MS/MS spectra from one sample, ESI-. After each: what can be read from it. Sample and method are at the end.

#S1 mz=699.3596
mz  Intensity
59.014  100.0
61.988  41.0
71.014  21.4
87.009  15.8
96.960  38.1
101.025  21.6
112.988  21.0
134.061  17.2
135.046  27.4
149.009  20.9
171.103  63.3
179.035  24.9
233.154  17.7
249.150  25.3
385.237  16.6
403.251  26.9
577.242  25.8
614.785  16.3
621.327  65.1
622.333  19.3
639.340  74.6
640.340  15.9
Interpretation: Neutral losses: C2H4O2 to 639.340. Fragments with one fitting formula: 171.103 C9H15O3-, 134.061 C8H8NO-, 101.025 C4H5O3-, 87.009 C3H3O3-, 71.014 C3H3O2-, 59.014 C2H3O2-. CE 27.5.

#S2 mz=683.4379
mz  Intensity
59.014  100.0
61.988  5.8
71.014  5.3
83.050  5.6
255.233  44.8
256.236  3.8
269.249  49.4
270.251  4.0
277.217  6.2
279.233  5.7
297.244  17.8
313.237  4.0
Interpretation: Ion formula probably C37H63O11-. CE 27.5.
Annotated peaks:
- 297.244 C18H33O3-
- 279.233 C18H31O2-
- 269.249 C17H33O2-
- 255.233 C16H31O2-
- 83.050 C5H7O-
- 71.014 C3H3O2-
- 59.014 C2H3O2-

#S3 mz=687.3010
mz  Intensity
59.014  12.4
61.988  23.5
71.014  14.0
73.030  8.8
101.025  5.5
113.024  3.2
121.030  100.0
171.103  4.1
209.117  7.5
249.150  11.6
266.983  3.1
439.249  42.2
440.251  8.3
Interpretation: Fragments with one fitting formula: 121.030 C7H5O2-, 101.025 C4H5O3-, 73.030 C3H5O2-, 71.014 C3H3O2-, 59.014 C2H3O2-. CE 27.5.

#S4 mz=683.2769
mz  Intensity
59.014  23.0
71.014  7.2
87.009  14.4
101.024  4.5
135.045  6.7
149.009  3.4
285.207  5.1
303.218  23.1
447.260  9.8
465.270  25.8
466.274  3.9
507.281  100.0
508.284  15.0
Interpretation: Ion formula probably C29H47O18-. CE 27.5.

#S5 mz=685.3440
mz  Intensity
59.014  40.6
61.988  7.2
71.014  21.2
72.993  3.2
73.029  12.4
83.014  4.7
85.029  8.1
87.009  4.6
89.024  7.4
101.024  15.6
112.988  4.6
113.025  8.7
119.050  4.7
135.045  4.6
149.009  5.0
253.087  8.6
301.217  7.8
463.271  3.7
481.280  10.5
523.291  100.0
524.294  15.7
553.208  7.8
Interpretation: C34H53O14-; most likely C34H54O14 as [M-H]-. No structure assigned. CE 27.5.

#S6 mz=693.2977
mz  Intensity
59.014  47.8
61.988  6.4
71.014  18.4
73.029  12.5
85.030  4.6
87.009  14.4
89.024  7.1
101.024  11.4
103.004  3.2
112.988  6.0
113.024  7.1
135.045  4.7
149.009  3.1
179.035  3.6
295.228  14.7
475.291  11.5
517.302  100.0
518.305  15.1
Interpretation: Fragments with one fitting formula: 113.024 C5H5O3-, 101.024 C4H5O3-, 89.024 C3H5O3-, 87.009 C3H3O3-, 73.029 C3H5O2-, 71.014 C3H3O2-, 59.014 C2H3O2-. CE 27.5.

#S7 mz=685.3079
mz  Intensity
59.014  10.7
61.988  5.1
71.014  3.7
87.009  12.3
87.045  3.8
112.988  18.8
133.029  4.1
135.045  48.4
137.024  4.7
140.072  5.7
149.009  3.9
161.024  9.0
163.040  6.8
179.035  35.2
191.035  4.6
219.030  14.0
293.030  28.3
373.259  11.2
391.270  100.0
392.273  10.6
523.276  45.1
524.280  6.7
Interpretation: Ion formula probably C33H49O15-. CE 27.5.
Annotated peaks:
- 293.030 C13H9O8-
- 219.030 C11H7O5-
- 191.035 C10H7O4-
- 179.035 C9H7O4-
- 163.040 C9H7O3-
- 161.024 C9H5O3-
- 137.024 C7H5O3-
- 135.045 C8H7O2-
- 133.029 C8H5O2-
- 112.988 C4HO4-
- 87.009 C3H3O3-
- 59.014 C2H3O2-

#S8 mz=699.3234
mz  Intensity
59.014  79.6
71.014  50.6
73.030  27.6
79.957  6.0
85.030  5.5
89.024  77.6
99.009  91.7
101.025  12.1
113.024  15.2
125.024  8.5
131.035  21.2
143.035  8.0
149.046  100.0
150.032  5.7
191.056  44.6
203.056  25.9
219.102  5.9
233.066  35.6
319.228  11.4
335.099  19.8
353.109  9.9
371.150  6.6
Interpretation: Ion formula probably C34H51O15-. CE 27.5.
Annotated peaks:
- 371.150 C21H23O6-
- 335.099 C13H19O10-
- 319.228 C20H31O3-
- 233.066 C9H13O7-
- 203.056 C8H11O6-
- 191.056 C7H11O6-
- 149.046 C5H9O5-
- 143.035 C6H7O4-
- 131.035 C5H7O4-
- 125.024 C6H5O3-
- 113.024 C5H5O3-
- 101.025 C4H5O3-
- 99.009 C4H3O3-
- 89.024 C3H5O3-
- 85.030 C4H5O2-
- 73.030 C3H5O2-
- 71.014 C3H3O2-
- 59.014 C2H3O2-

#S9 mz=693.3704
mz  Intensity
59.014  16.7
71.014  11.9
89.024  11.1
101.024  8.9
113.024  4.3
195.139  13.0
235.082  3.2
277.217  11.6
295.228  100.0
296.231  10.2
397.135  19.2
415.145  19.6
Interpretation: C33H57O15-; most likely C33H58O15 as [M-H]-. No structure assigned. CE 27.5.

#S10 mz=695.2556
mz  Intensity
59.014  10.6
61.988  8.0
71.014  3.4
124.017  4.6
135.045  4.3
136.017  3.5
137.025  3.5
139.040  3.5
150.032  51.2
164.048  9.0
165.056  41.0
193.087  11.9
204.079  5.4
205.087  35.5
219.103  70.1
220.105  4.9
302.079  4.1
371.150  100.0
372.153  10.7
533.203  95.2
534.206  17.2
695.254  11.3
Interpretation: C33H43O16-; most likely C33H44O16 as [M-H]-. No structure assigned. CE 27.5.

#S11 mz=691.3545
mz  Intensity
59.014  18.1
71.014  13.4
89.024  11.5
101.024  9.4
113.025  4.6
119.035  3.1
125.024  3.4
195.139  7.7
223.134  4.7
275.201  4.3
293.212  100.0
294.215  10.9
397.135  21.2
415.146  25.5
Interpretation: Ion formula probably C33H55O15-. CE 27.5.
Annotated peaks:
- 415.146 C15H27O13-
- 293.212 C18H29O3-
- 223.134 C13H19O3-
- 195.139 C12H19O2-
- 113.025 C5H5O3-
- 101.024 C4H5O3-
- 89.024 C3H5O3-
- 71.014 C3H3O2-
- 59.014 C2H3O2-

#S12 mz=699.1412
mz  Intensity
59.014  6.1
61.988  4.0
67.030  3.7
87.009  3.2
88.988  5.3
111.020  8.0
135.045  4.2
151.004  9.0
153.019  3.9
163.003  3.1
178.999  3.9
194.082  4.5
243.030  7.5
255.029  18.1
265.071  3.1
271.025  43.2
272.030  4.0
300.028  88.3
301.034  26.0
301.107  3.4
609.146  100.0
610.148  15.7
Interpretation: C29H31O20-; most likely C28H30O18 as [M+HCOO]-. No structure assigned. CE 27.5.

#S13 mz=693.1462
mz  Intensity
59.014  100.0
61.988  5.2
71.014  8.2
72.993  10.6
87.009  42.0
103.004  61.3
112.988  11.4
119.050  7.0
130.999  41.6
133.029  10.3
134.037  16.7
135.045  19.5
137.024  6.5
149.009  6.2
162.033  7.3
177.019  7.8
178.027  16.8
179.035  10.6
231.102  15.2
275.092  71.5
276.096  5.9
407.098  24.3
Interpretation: Ion formula probably C34H29O16-. CE 27.5.
Annotated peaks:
- 407.098 C19H19O10-
- 275.092 C15H15O5-
- 179.035 C9H7O4-
- 178.027 C9H6O4-•
- 177.019 C9H5O4-
- 149.009 C4H5O6-
- 137.024 C7H5O3-
- 135.045 C8H7O2-
- 134.037 C8H6O2-•
- 133.029 C8H5O2-
- 130.999 C4H3O5-
- 119.050 C8H7O-
- 112.988 C4HO4-
- 103.004 C3H3O4-
- 87.009 C3H3O3-
- 72.993 C2HO3-
- 71.014 C3H3O2-
- 59.014 C2H3O2-

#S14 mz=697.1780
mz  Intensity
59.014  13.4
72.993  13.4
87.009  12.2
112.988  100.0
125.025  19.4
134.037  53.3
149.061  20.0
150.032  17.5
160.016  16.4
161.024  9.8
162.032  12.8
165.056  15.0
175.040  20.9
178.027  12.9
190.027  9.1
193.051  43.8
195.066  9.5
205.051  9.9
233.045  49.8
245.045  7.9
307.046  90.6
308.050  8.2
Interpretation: Ion formula probably C34H33O16-. CE 27.5.
Annotated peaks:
- 307.046 C14H11O8-
- 233.045 C12H9O5-
- 205.051 C11H9O4-
- 195.066 C10H11O4-
- 193.051 C10H9O4-
- 178.027 C9H6O4-•
- 175.040 C10H7O3-
- 165.056 C9H9O3-
- 162.032 C9H6O3-•
- 161.024 C9H5O3-
- 150.032 C8H6O3-•
- 149.061 C9H9O2-
- 134.037 C8H6O2-•
- 125.025 C6H5O3-
- 112.988 C4HO4-
- 87.009 C3H3O3-
- 72.993 C2HO3-
- 59.014 C2H3O2-

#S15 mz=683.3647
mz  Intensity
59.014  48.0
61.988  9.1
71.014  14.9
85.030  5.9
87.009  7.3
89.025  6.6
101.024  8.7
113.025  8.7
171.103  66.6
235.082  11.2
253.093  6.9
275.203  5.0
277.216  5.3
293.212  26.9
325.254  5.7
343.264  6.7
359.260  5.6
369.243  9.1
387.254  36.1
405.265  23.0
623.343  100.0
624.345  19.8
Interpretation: Fragments with one fitting formula: 171.103 C9H15O3-, 113.025 C5H5O3-, 101.024 C4H5O3-, 89.025 C3H5O3-, 87.009 C3H3O3-, 85.030 C4H5O2-, 71.014 C3H3O2-, 59.014 C2H3O2-. CE 27.5.

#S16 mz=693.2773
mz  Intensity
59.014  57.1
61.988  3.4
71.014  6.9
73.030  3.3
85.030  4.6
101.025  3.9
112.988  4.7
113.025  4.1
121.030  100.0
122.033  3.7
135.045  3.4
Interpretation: Ion formula probably C34H45O15-. Likely class: Prenol lipids. CE 27.5.
Annotated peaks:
- 121.030 C7H5O2-
- 113.025 C5H5O3-
- 112.988 C4HO4-
- 85.030 C4H5O2-
- 71.014 C3H3O2-
- 59.014 C2H3O2-

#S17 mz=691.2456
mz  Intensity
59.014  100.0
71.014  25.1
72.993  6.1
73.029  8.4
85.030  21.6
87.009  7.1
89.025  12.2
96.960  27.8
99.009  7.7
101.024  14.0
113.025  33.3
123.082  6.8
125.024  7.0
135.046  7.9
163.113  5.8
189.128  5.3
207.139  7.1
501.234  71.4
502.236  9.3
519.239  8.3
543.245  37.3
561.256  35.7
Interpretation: Ion formula probably C30H43O18-. CE 27.5.
Annotated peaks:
- 561.256 C26H41O13-
- 543.245 C26H39O12-
- 207.139 C13H19O2-
- 189.128 C13H17O-
- 163.113 C11H15O-
- 135.046 C8H7O2-
- 125.024 C6H5O3-
- 123.082 C8H11O-
- 113.025 C5H5O3-
- 101.024 C4H5O3-
- 99.009 C4H3O3-
- 89.025 C3H5O3-
- 87.009 C3H3O3-
- 85.030 C4H5O2-
- 73.029 C3H5O2-
- 72.993 C2HO3-
- 71.014 C3H3O2-
- 59.014 C2H3O2-

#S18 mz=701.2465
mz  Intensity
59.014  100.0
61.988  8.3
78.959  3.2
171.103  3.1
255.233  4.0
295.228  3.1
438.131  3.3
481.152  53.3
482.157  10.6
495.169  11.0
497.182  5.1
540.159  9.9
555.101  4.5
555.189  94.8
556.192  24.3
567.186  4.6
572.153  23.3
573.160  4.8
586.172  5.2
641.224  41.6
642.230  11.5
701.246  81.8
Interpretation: Neutral losses: C6H10O4 to 555.189. Fragments with one fitting formula: 59.014 C2H3O2-. CE 27.5.

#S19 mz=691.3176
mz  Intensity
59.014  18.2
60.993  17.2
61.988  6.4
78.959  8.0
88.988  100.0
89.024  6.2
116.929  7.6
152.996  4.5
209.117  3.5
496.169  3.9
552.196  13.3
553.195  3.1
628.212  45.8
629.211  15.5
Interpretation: Fragments with one fitting formula: 89.024 C3H5O3-, 59.014 C2H3O2-. CE 27.5.

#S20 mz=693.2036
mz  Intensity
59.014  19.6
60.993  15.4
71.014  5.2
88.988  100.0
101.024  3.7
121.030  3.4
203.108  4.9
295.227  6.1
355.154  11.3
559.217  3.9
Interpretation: Ion formula probably C32H37O17-. CE 27.5.
Annotated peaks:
- 203.108 C13H15O2-
- 88.988 C2HO4-
- 71.014 C3H3O2-
- 60.993 CHO3-
- 59.014 C2H3O2-

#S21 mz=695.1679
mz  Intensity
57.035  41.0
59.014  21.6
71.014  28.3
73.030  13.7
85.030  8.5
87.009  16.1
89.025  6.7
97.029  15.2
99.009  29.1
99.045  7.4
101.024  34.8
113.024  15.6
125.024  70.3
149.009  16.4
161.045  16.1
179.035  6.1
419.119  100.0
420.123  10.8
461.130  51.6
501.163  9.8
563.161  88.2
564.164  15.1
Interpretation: Ion formula probably C27H35O21-. CE 27.5.
Annotated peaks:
- 501.163 C22H29O13-
- 461.130 C19H25O13-
- 179.035 C9H7O4-
- 161.045 C6H9O5-
- 149.009 C4H5O6-
- 125.024 C6H5O3-
- 113.024 C5H5O3-
- 101.024 C4H5O3-
- 99.045 C5H7O2-
- 99.009 C4H3O3-
- 97.029 C5H5O2-
- 89.025 C3H5O3-
- 87.009 C3H3O3-
- 85.030 C4H5O2-
- 73.030 C3H5O2-
- 71.014 C3H3O2-
- 59.014 C2H3O2-
- 57.035 C3H5O-

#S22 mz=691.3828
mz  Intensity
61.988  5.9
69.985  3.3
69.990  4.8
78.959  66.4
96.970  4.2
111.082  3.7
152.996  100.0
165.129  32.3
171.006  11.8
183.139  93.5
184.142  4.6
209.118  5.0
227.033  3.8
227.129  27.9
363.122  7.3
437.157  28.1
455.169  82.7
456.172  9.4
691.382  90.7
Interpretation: Ion formula probably C34H60O12P-. CE 27.5.
Annotated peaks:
- 691.382 C34H60O12P- precursor
- 363.122 C15H24O8P-
- 227.129 C12H19O4-
- 209.118 C12H17O3-
- 183.139 C11H19O2-
- 171.006 C3H8O6P-
- 165.129 C11H17O-
- 152.996 C3H6O5P-
- 96.970 H2O4P-
- 78.959 O3P-

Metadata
Organism listed for the study: Pterocarpus macrocarpus
Acquired on: Q Exactive
Title: Reference metabolome of Pterocarpus macrocarpus, several tissues, redundant spectra removed
